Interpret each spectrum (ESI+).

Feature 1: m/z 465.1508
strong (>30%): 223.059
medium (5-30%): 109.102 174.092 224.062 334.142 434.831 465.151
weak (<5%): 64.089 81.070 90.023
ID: Best ion formula, uncertain: C24H26NaO8+. RT = 526 s.
Assigned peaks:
  81.070 C6H9+
  109.102 C8H13+
  223.059 C11H11O5+
  465.151 C24H26NaO8+ precursor

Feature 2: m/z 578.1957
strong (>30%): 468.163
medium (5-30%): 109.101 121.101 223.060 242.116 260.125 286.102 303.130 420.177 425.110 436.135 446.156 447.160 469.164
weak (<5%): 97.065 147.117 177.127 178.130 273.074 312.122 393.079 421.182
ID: Mass differences fit C5H8O4 to 446.156. Fragments with one fitting formula: 121.101 C9H13+, 109.101 C8H13+. No confident formula. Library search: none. RT = 527 s

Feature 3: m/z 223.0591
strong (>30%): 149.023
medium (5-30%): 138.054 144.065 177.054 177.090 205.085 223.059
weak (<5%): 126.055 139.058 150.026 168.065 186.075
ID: Ion C11H11O5+, likely [M+H]+ of C11H10O5; structure open. A better scan would help confirm this. RT = 529 s.
Assigned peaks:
  149.023 C8H5O3+ (loss of C3H6O2)
  177.054 C10H9O3+ (loss of CH2O2)
  223.059 C11H11O5+ precursor
Possible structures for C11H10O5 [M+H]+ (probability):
  4% ethyl 2-(1,3-benzodioxol-5-yl)-2-oxoacetate, CCOC(=O)C(=O)c1ccc2c(c1)OCO2
  4% 2-(2-oxopropoxycarbonyl)benzoic acid, CC(=O)COC(=O)c1ccccc1C(=O)O
  3% 2-(oxiran-2-ylmethoxycarbonyl)benzoic acid, O=C(O)c1ccccc1C(=O)OCC1CO1
  89% not listed

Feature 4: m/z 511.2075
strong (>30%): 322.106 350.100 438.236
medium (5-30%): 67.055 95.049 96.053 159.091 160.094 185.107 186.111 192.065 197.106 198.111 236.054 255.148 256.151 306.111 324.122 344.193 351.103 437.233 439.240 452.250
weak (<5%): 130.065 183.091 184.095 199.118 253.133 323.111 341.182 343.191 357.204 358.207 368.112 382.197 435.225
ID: Fragments with one fitting formula: 159.091 C10H11N2+, 95.049 C6H7O+, 67.055 C5H7+. Commonly read as 159.091 (tryptophan immonium), though other structures fit. No confident formula. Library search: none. RT = 530 s

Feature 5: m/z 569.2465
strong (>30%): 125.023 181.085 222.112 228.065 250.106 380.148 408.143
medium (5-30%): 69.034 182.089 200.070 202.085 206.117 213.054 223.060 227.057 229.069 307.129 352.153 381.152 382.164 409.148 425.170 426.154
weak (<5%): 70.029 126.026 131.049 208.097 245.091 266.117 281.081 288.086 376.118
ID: Fragments with one fitting formula: 125.023 C6H5O3+, 69.034 C4H5O+. Ranked ion formulas (unconfirmed): C30H37N2O9+ 0.18. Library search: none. RT = 530 s

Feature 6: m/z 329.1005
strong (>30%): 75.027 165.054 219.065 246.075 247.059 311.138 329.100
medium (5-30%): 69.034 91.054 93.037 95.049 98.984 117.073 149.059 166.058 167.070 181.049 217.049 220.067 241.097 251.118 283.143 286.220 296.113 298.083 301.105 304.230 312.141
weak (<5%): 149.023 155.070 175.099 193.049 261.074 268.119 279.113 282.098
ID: Composition C18H17O6+; not identified further. RT = 531 s.
Assigned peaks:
  69.034 C4H5O+
  91.054 C7H7+
  95.049 C6H7O+
  149.023 C8H5O3+
  149.059 C9H9O2+
  165.054 C9H9O3+
  167.070 C9H11O3+
  181.049 C9H9O4+
  193.049 C10H9O4+
  217.049 C12H9O4+
  219.065 C12H11O4+
  247.059 C13H11O5+ (loss of C5H6O)
  261.074 C14H13O5+ (loss of C4H4O)
  301.105 C17H17O5+ (loss of CO)
  329.100 C18H17O6+ precursor

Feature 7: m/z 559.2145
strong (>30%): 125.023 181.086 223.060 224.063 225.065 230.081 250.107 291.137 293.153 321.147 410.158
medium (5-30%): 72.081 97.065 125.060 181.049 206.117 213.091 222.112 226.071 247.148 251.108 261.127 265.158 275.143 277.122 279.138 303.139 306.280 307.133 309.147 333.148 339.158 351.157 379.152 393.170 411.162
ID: Fragments with one fitting formula: 125.060 C7H9O2+, 97.065 C6H9O+, 72.081 C4H10N+. No confident formula. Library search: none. RT = 531 s

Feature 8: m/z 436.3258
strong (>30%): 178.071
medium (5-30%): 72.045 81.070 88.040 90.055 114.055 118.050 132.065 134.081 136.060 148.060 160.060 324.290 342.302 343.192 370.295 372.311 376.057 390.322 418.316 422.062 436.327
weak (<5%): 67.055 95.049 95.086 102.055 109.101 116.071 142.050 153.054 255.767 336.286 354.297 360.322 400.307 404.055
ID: Best ion formula, uncertain: C22H46NO7+. RT = 534 s.
Assigned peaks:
  67.055 C5H7+
  72.045 C3H6NO+
  81.070 C6H9+
  88.040 C3H6NO2+
  90.055 C3H8NO2+
  95.086 C7H11+
  114.055 C5H8NO2+
  118.050 C4H8NO3+
  132.065 C5H10NO3+
  134.081 C5H12NO3+
  136.060 C4H10NO4+
  148.060 C5H10NO4+
  160.060 C6H10NO4+
  178.071 C6H12NO5+
  324.290 C20H38NO2+
  370.295 C21H40NO4+ (loss of CH6O3)
  372.311 C21H42NO4+ (loss of CH2O2 + H2O)
  390.322 C21H44NO5+ (loss of CH2O2)
  400.307 C22H42NO5+ (loss of 2 H2O)
  418.316 C22H44NO6+ (loss of H2O)
  436.327 C22H46NO7+ precursor

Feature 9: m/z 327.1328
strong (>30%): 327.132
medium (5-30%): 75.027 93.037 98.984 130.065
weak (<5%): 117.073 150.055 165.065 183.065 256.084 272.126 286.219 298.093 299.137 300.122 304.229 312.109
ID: Mass differences fit HCN to 300.122. Fragments with one fitting formula: 130.065 C9H8N+. Commonly read as 130.065 (indole methylene), though other structures fit. No confident formula. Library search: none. RT = 536 s

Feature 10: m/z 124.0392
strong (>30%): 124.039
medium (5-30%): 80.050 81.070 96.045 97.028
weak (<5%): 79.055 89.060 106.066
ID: Ion C6H6NO2+, likely [M+H]+ of C6H5NO2; structure open. RT = 536 s.
Assigned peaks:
  80.050 C5H6N+ (loss of CO2)
  96.045 C5H6NO+ (loss of CO)
  97.028 C5H5O2+ (loss of HCN)
  124.039 C6H6NO2+ precursor
Possible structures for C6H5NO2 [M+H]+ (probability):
  8% nicotinic acid, O=C(O)c1cccnc1
  4% Isonicotinic acid, O=C(O)c1ccncc1
  88% not listed

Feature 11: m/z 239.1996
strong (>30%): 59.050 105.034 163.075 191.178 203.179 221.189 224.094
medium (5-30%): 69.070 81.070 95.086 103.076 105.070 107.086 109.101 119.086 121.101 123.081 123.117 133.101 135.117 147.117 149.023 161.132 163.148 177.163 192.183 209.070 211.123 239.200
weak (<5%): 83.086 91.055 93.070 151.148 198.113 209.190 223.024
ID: Ion C15H27O2+, likely [M+H]+ of C15H26O2; structure open. RT = 537 s.
Assigned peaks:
  59.050 C3H7O+
  69.070 C5H9+
  81.070 C6H9+
  83.086 C6H11+
  91.055 C7H7+
  93.070 C7H9+
  95.086 C7H11+
  103.076 C5H11O2+
  105.070 C8H9+
  107.086 C8H11+
  109.101 C8H13+
  119.086 C9H11+
  121.101 C9H13+
  123.081 C8H11O+
  123.117 C9H15+
  135.117 C10H15+
  151.148 C11H19+ (loss of C4H8O2)
  161.132 C12H17+ (loss of C3H10O2)
  163.148 C12H19+ (loss of C3H8O2)
  177.163 C13H21+ (loss of C2H6O2)
  191.178 C14H23+ (loss of CH4O2)
  203.179 C15H23+ (loss of 2 H2O)
  209.190 C14H25O+ (loss of CH2O)
  221.189 C15H25O+ (loss of H2O)
  239.200 C15H27O2+ precursor

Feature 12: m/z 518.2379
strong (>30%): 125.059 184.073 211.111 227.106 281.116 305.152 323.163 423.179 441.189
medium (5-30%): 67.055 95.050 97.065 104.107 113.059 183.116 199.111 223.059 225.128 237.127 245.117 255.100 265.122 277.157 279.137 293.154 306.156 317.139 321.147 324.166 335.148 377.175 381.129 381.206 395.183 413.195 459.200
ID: Fragments with one fitting formula: 125.059 C7H9O2+, 113.059 C6H9O2+, 104.107 C5H14NO+, 97.065 C6H9O+, 95.050 C6H7O+, 67.055 C5H7+. Commonly read as 104.107 (choline), though other structures fit. Ranked ion formulas (unconfirmed): C27H36NO9+ 0.44. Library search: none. RT = 538 s

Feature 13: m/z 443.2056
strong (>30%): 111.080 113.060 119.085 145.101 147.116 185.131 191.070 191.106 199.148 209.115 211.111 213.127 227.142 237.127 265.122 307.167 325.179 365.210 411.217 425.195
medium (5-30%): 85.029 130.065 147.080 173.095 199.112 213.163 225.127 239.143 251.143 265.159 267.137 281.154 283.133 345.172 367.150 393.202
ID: Best ion formula, uncertain: C25H31O7+. RT = 539 s.
Assigned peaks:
  85.029 C4H5O2+
  111.080 C7H11O+
  113.060 C6H9O2+
  119.085 C9H11+
  145.101 C11H13+
  147.080 C10H11O+
  147.116 C11H15+
  173.095 C12H13O+
  185.131 C14H17+
  191.070 C11H11O3+
  191.106 C12H15O2+
  199.112 C14H15O+
  199.148 C15H19+
  211.111 C15H15O+
  213.127 C15H17O+
  213.163 C16H21+
  225.127 C16H17O+
  227.142 C16H19O+
  237.127 C17H17O+
  239.143 C17H19O+
  251.143 C18H19O+
  265.122 C18H17O2+
  265.159 C19H21O+
  267.137 C18H19O2+
  281.154 C19H21O2+
  283.133 C18H19O3+
  325.179 C21H25O3+
  365.210 C24H29O3+ (loss of CH2O4)
  425.195 C25H29O6+ (loss of H2O)
Possible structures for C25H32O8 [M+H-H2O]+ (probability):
  30% Prednisolone hemisuccinate, CC12C=CC(=O)C=C1CCC1C2C(O)CC2(C)C1CCC2(O)C(=O)COC(=O)CCC(=O)O
  70% not listed

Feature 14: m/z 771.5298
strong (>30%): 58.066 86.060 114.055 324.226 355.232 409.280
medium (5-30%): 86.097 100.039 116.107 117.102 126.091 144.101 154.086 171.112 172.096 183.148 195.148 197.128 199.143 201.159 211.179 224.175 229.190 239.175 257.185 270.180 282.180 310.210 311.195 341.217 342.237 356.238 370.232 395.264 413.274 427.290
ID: Best ion formula, uncertain: C37H71N8O9+. Another ion of the same compound would help confirm this. RT = 540 s.
Assigned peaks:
  58.066 C3H8N+
  86.060 C4H8NO+
  86.097 C5H12N+
  100.039 C4H6NO2+
  114.055 C5H8NO2+
  116.107 C6H14NO+
  117.102 C5H13N2O+
  126.091 C7H12NO+
  144.101 C7H14NO2+
  154.086 C8H12NO2+
  171.112 C8H15N2O2+
  172.096 C8H14NO3+
  183.148 C10H19N2O+
  195.148 C11H19N2O+
  197.128 C10H17N2O2+
  199.143 C10H19N2O2+
  201.159 C10H21N2O2+
  211.179 C12H23N2O+
  224.175 C12H22N3O+
  229.190 C12H25N2O2+
  239.175 C13H23N2O2+
  257.185 C13H25N2O3+
  270.180 C13H24N3O3+
  282.180 C14H24N3O3+

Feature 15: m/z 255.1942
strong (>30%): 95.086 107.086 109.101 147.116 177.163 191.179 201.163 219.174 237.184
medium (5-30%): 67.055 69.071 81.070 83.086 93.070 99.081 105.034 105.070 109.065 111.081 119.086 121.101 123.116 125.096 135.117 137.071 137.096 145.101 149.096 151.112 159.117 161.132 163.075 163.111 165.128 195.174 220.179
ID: Composition C15H27O3+; not identified further. RT = 540 s.
Assigned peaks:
  67.055 C5H7+
  69.071 C5H9+
  81.070 C6H9+
  83.086 C6H11+
  93.070 C7H9+
  95.086 C7H11+
  99.081 C6H11O+
  105.034 C7H5O+
  105.070 C8H9+
  107.086 C8H11+
  109.065 C7H9O+
  109.101 C8H13+
  111.081 C7H11O+
  119.086 C9H11+
  121.101 C9H13+
  123.116 C9H15+
  125.096 C8H13O+
  135.117 C10H15+
  137.096 C9H13O+
  151.112 C10H15O+
  159.117 C12H15+ (loss of C3H12O3)
  161.132 C12H17+ (loss of C3H10O3)
  165.128 C11H17O+ (loss of C4H10O2)
  177.163 C13H21+ (loss of C2H6O3)
  191.179 C14H23+ (loss of CH2O2 + H2O)
  195.174 C13H23O+ (loss of C2H4O2)
  201.163 C15H21+ (loss of 3 H2O)
  219.174 C15H23O+ (loss of 2 H2O)
  237.184 C15H25O2+ (loss of H2O)

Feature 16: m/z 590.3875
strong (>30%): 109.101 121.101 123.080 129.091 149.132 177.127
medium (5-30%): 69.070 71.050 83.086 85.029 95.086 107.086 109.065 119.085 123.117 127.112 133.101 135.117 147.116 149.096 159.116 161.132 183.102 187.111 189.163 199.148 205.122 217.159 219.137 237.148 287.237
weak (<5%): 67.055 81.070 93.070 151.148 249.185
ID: Best ion formula, uncertain: C30H56NO10+. RT = 543 s.
Assigned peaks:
  69.070 C5H9+
  71.050 C4H7O+
  81.070 C6H9+
  83.086 C6H11+
  85.029 C4H5O2+
  93.070 C7H9+
  95.086 C7H11+
  107.086 C8H11+
  109.065 C7H9O+
  109.101 C8H13+
  119.085 C9H11+
  121.101 C9H13+
  123.080 C8H11O+
  123.117 C9H15+
  127.112 C8H15O+
  129.091 C7H13O2+
  133.101 C10H13+
  135.117 C10H15+
  147.116 C11H15+
  149.096 C10H13O+
  149.132 C11H17+
  151.148 C11H19+
  159.116 C12H15+
  161.132 C12H17+
  177.127 C12H17O+
  183.102 C10H15O3+
  187.111 C13H15O+
  189.163 C14H21+
  199.148 C15H19+
  205.122 C13H17O2+
  217.159 C15H21O+
  219.137 C14H19O2+
  237.148 C14H21O3+
  287.237 C20H31O+

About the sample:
The study covers: Bacteria, Fungi
MS platform: Q Exactive Plus
Study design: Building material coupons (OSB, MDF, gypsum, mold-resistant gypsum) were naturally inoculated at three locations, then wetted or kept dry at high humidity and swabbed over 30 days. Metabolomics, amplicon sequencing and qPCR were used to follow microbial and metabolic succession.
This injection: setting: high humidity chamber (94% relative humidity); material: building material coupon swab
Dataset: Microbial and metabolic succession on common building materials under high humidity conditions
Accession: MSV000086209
